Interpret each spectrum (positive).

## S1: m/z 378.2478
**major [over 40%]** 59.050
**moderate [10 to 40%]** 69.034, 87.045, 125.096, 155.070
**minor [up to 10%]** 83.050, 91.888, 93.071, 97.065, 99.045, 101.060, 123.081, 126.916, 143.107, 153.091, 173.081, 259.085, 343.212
Likely formula C18H32O7 ([M+NH4]+, ion C18H36NO7+). (p = 0.80). Retention time: 203 s.
Assigned peaks: 59.050 = C3H7O+; 69.034 = C4H5O+; 83.050 = C5H7O+; 87.045 = C4H7O2+; 93.071 = C7H9+; 97.065 = C6H9O+; 99.045 = C5H7O2+; 101.060 = C5H9O2+; 123.081 = C8H11O+; 125.096 = C8H13O+; 143.107 = C8H15O2+; 153.091 = C9H13O2+; 155.070 = C8H11O3+; 173.081 = C8H13O4+; 343.212 = C18H31O6+ (H2O + NH3 lost)

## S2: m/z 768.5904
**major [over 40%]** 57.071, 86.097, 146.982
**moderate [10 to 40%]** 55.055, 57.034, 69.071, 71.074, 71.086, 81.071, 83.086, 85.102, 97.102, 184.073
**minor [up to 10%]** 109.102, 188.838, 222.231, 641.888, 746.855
Best ion formula, uncertain: C42H84NNaO7P+. Likely class: Glycerophospholipids. (p = 0.85). Retention time: 418 s.
Assigned peaks: 55.055 = C4H7+; 57.034 = C3H5O+; 57.071 = C4H9+; 69.071 = C5H9+; 71.086 = C5H11+; 81.071 = C6H9+; 83.086 = C6H11+; 85.102 = C6H13+; 86.097 = C5H12N+; 97.102 = C7H13+; 109.102 = C8H13+; 146.982 = C2H5NaO4P+

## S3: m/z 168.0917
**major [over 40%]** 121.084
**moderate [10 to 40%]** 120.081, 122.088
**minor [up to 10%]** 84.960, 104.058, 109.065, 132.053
No confident formula. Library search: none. Retention time: 33 s.

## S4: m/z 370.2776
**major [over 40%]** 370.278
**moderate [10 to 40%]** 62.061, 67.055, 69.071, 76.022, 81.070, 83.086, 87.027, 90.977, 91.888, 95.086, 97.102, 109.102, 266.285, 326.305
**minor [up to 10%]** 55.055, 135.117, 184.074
Small ions: 135.117 C10H15+, 109.102 C8H13+, 97.102 C7H13+, 95.086 C7H11+, 83.086 C6H11+, 81.070 C6H9+. Formula candidates: C21H40NO2S+ (54% of fragment height). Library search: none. Retention time: 379 s.

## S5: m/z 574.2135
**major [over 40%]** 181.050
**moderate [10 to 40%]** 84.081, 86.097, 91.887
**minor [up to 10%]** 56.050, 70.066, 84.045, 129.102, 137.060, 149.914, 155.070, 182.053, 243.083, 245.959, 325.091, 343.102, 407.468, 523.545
Small ions: 129.102 C6H13N2O+, 86.097 C5H12N+, 84.081 C5H10N+, 84.045 C4H6NO+. No confident formula. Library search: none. Retention time: 150 s.

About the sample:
Species: Homo sapiens
Acquired on: Q Exactive
Study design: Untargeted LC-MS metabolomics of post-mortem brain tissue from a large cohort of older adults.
Material: brain tissue
Data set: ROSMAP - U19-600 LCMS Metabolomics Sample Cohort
Tags: brain
Repository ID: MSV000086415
